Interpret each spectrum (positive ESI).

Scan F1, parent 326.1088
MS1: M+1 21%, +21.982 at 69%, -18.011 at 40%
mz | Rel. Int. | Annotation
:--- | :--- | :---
290.0876 | 100 | C11H16NO8+ loss of 2 H2O
121.0286 | 88 | C7H5O2+
197.0454 | 46 | C9H9O5+
98.9844 | 46 | 
76.0394 | 38 | C2H6NO2+
167.0341 | 37 | C8H7O4+
151.0394 | 22 | C8H7O3+
179.0340 | 21 | C9H7O4+
84.0444 | 21 | C4H6NO+
123.0440 | 21 | C7H7O2+
154.0498 | 21 | C7H8NO3+
112.0395 | 20 | C5H6NO2+
130.0499 | 17 | C5H8NO3+
142.0498 | 17 | C6H8NO3+
215.0548 | 16 | C9H11O6+
152.0341 | 14 | C7H6NO3+
196.0607 | 14 | C9H10NO4+
186.2213 | 13 | 
95.0491 | 13 | C6H7O+
188.0553 | 13 | C7H10NO5+
226.7467 | 13 | 
109.0285 | 12 | C6H5O2+
272.0775 | 12 | C11H14NO7+ loss of 3 H2O
81.0335 | 11 | C5H5O+
304.2115 | 11 | 
150.0555 | 11 | C8H8NO2+
174.9917 | 10 | 
110.0599 | 10 | C6H8NO+
232.0813 | 9 | C9H14NO6+ loss of C2H6O4
214.0720 | 9 | C9H12NO5+
125.0237 | 9 | C6H5O3+
103.0390 | 9 | C4H7O3+
178.0500 | 9 | C9H8NO3+
308.0967 | 9 | 
68.0494 | 9 | C4H6N+
124.0392 | 9 | C6H6NO2+
-> [M+H]+ of C11H19NO10; best candidate, uncertain: N-Glycolylneuraminic acid, O=C(CO)NC1C(O)CC(O)(C(=O)O)OC1C(O)C(O)CO. It comes off at 539 s. Energy setting: 40.
Candidates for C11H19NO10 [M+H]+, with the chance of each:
N-Glycolylneuraminic acid, O=C(CO)NC1C(O)CC(O)(C(=O)O)OC1C(O)C(O)CO 64%
O=C(CO)NC1C(O)CC(O)(C(=O)O)OC(C(O)CO)C1O 6%
NC1C(O)CC(OC(=O)CO)(C(=O)O)OC1C(O)C(O)CO 5%
O=C(CO)NC1(O)C(O)CC(C(=O)O)OC1C(O)C(O)CO 5%
O=C(CO)NC(C(O)CC(=O)C(=O)O)C(O)C(O)C(O)CO 4%
none of these 16%

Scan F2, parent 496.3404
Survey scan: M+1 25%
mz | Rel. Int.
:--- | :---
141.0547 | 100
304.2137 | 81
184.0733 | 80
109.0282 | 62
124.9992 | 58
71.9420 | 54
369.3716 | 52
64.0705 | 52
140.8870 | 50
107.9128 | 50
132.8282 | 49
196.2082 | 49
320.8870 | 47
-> Ion formula probably C24H51NO7P+. Much of the strong signal is not assigned to this ion. It comes off at 539 s. Energy setting: 40.

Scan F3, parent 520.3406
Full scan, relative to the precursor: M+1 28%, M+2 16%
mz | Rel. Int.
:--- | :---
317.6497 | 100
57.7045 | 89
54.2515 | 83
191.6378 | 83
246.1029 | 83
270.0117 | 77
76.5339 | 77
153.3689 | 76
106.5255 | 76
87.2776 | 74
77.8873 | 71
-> Ion formula probably C26H51NO7P+. Much of the strong signal is not assigned to this ion. It comes off at 539 s. Energy setting: 40.

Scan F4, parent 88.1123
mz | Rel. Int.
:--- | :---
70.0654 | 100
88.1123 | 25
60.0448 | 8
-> The ion is C5H14N+. The spectrum may be mixed. It comes off at 539 s. Energy setting: 40.

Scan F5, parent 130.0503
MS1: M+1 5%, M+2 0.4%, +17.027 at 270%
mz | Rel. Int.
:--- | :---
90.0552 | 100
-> The ion is C5H8NO3+. A better scan would help confirm this. It comes off at 540 s. Energy setting: 40.

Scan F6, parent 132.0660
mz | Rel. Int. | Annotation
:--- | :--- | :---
90.0552 | 100 | C3H8NO2+ loss of C2H2O
74.2512 | 7 | 
103.6434 | 6 | 
72.6113 | 6 | 
62.3159 | 6 | 
68.6021 | 6 | 
58.7702 | 6 | 
92.6590 | 6 | 
55.3570 | 6 | 
51.1053 | 6 | 
-> Ion C5H10NO3+, likely [M+H]+ of C5H9NO3; structure open. Likely class: Carboxylic acids and derivatives. A better scan would help confirm this. The spectrum may be mixed. It comes off at 542 s. Energy setting: 40.
Candidates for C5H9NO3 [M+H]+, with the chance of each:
N-acetylalanine, CC(=O)NC(C)C(=O)O 25%
none of these 75%

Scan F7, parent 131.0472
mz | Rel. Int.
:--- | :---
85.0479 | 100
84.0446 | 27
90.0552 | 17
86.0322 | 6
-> By mass alone: 84.0446 C4H6NO+. Often a marker: 84.0446 (glutamate or glutamine fragment); isomers are possible. The spectrum may be mixed. It comes off at 542 s. Energy setting: 40.

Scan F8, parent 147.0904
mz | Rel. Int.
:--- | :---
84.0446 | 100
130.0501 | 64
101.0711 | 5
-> Unassigned. The spectrum may be mixed. It comes off at 542 s. Energy setting: 40.

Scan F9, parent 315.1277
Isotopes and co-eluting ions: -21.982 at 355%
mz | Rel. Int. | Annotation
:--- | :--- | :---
169.0589 | 100 | C5H10N2NaO3+
298.0885 | 55 | 
151.0480 | 37 | C5H8N2NaO2+
297.1041 | 31 | 
152.0317 | 24 | C5H7NNaO3+
212.0960 | 22 | 
187.0571 | 20 | 
143.0669 | 12 | 
91.0544 | 12 | C7H7+
141.0513 | 11 | C2H9N2O5+
199.0568 | 10 | 
252.0838 | 9 | 
245.0641 | 9 | 
161.0770 | 9 | 
244.0789 | 8 | C8H15NNaO6+ loss of C2H5N3
226.0680 | 6 | 
208.0931 | 6 | C6H14N3O5+
92.0579 | 5 | 
230.2904 | 5 | 
304.2180 | 5 | 
226.1043 | 5 | C6H16N3O6+ loss of C4H4NNa
149.0603 | 5 | 
149.0241 | 5 | C8H5O3+
271.0285 | 4 | 
207.0615 | 4 | C6H11N2O6+
118.0357 | 4 | 
191.0647 | 4 | C4H12N2NaO5+
125.0571 | 4 | C5H10NaO2+
270.0919 | 4 | 
-> [2M+Na]+ of C5H10N2O3; best candidate, uncertain: Glutamine, NC(=O)CCC(N)C(=O)O. This ion alone may not settle the call. It comes off at 542 s. Energy setting: 40.

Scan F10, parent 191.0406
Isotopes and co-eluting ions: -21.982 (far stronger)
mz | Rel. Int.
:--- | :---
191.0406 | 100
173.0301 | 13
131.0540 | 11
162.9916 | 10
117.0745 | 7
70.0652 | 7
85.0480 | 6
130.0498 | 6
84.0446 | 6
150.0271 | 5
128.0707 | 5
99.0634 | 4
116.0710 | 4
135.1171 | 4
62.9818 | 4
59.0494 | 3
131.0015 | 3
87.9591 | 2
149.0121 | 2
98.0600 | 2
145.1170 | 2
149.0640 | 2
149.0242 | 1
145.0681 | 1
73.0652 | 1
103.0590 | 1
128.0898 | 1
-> Precursor loses H2O to 173.0301. By mass alone: 130.0498 C5H8NO3+. It comes off at 543 s. Energy setting: 40.

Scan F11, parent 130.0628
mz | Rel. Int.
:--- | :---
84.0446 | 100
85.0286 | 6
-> By mass alone: 85.0286 C4H5O2+, 84.0446 C4H6NO+. Often a marker: 84.0446 (glutamate or glutamine fragment); isomers are possible. The spectrum may be mixed. It comes off at 544 s. Energy setting: 40.

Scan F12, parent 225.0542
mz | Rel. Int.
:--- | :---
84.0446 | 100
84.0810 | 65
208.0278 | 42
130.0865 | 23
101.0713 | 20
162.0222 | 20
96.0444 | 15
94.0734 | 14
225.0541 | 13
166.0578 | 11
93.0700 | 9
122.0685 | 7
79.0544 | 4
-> Ranked ion formulas (unconfirmed): C6H13N2O5S+ 0.59; C9H10ClN4O+ 0.39. Under C6H13N2O5S+: fragment formulas: 208.0278 C6H10NO5S+, 162.0222 C5H8NO3S+, 130.0865 C6H12NO2+, 101.0713 C4H9N2O+, 96.0444 C5H6NO+, 84.0810 C5H10N+, 84.0446 C4H6NO+, 79.0544 C6H7+. Precursor loses NH3 to 208.0278. It comes off at 544 s. Energy setting: 40.

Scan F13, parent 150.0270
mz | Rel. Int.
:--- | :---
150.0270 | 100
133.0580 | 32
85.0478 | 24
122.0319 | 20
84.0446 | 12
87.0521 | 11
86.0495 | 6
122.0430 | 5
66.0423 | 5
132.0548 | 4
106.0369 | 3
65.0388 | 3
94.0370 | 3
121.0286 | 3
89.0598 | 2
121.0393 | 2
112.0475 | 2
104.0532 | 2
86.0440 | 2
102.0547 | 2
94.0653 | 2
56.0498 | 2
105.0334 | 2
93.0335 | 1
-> Precursor loses CO to 122.0319, CO2 to 106.0369. It comes off at 544 s. Energy setting: 40.

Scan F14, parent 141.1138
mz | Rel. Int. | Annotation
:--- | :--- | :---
141.1138 | 100 | C6H13N4+ (precursor)
112.0871 | 98 | C5H10N3+ loss of CH3N
85.0760 | 53 | C4H9N2+ loss of C2H4N2
98.0714 | 24 | C4H8N3+ loss of C2H5N
95.0856 | 14 | 
133.1129 | 14 | 
-> [M+H]+ of C6H12N4; probably Methenamine, C1N2CN3CN1CN(C2)C3 or a near isomer. Likely class: Diazinanes. It comes off at 544 s. Energy setting: 40.
Candidates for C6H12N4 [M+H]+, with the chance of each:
Methenamine, C1N2CN3CN1CN(C2)C3 37%
1,3,5,7-tetrazatricyclo[5.1.1.13,5]decane, C1N2CN1CN1CN(C1)C2 9%
1,2,3,4,5,6,7,8-octahydropyrazino[2,3-b]pyrazine, C1CNC2=C(N1)NCCN2 3%
none of these 51%

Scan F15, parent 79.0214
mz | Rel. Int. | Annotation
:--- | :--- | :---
79.0214 | 100 | C2H7OS+ (precursor)
63.9980 | 59 | 
61.0109 | 19 | C2H5S+ loss of H2O
62.0189 | 4 | 
-> [M+H]+ of C2H6OS; probably Dimethyl sulfoxide, C[S+](C)[O-] or a near isomer. It comes off at 545 s. Energy setting: 40.
Candidates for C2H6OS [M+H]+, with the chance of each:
Dimethyl sulfoxide, C[S+](C)[O-] 45%
none of these 55%

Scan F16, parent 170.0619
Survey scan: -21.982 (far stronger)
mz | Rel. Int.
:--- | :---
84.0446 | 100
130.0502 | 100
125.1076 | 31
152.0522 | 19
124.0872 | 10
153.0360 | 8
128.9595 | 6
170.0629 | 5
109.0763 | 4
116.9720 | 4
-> [M+Na]+ of C5H10N2O3, probably Glutamine, NC(=O)CCC(N)C(=O)O. The selected precursor is its M+1 isotope peak. It comes off at 545 s. Energy setting: 40.

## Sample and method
Acquired on: Thermo Q Exactive HF-X Orbitrap
Preparation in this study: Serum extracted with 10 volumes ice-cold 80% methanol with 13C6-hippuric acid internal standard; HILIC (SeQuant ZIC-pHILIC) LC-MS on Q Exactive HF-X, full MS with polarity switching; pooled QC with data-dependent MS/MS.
Method: positive ion data-dependent MS/MS
Run type: pooled QC
Sample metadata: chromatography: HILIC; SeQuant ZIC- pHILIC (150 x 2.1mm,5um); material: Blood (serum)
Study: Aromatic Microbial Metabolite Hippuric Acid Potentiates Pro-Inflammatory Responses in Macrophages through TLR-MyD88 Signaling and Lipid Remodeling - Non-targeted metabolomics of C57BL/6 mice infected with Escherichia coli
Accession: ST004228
